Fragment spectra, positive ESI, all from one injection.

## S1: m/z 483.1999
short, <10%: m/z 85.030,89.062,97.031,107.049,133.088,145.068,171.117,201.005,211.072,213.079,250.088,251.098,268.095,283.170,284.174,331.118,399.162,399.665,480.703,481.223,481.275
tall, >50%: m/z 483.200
Ion formula probably C25H32NaO8+. Another ion of the same compound would help confirm this. tR 190 s.

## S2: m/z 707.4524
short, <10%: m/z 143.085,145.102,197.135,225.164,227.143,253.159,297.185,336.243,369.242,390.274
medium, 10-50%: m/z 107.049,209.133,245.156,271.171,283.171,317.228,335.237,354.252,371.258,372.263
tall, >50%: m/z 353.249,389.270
Low-mass fragments fit 145.102 C11H13+. No formula scored well. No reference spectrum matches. tR 220 s.

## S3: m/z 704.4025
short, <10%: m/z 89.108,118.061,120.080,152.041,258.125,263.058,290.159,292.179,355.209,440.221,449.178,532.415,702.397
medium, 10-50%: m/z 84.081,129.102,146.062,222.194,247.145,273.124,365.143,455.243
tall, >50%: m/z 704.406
Low-mass fragments fit 89.108 C4H13N2+, 84.081 C5H10N+. Commonly read as 84.081 (lysine or pipecolate immonium), though other structures fit. No formula scored well. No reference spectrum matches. tR 229 s.

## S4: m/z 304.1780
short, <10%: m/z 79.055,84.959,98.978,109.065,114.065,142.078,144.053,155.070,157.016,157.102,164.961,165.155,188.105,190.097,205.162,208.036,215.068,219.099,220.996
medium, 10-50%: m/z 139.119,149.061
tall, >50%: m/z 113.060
Ion formula probably C14H26NO6+. A better scan would help confirm this. Estimated probability 0.83. tR 240 s.
Peak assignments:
- m/z 79.055 C6H7+
- m/z 109.065 C7H9O+
- m/z 113.060 C6H9O2+
- m/z 149.061 C9H9O2+
- m/z 155.070 C8H11O3+
- m/z 157.102 C12H13+

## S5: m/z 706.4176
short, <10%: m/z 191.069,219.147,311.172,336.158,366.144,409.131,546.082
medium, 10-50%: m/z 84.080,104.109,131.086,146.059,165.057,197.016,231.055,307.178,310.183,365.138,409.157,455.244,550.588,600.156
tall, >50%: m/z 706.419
Low-mass fragments fit 131.086 C10H11+. No formula scored well. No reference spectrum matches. tR 241 s.

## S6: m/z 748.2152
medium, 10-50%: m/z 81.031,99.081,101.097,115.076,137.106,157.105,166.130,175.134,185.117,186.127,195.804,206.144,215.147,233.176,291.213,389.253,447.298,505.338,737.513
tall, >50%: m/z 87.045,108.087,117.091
Low-mass fragments fit 101.097 C6H13O+, 87.045 C4H7O2+. No formula scored well. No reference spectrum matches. tR 554 s.

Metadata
Source: Homo sapiens
Mass spectrometer: maXis
Recent antibiotic use: <1 week
Extract: ethanol extraction
Material: stool
Study: CMI - UVA Fecal Metabolomics 10.11.2018
Tags: CMI, GNPS, Fecal, Metabolomics
Repository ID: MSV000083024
